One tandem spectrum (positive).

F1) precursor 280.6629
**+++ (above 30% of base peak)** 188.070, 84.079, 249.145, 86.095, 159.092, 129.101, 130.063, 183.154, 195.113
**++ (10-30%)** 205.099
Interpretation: Not annotated. Observed at 140 s.

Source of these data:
Sample origin: Homo sapiens
Acquired on: maXis
Clinical group: healthy
Material: feces
Method: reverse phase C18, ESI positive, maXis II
Extract: methanol-water (1:1)
Project: twin study
Tags: fecal, NAFLD, twins
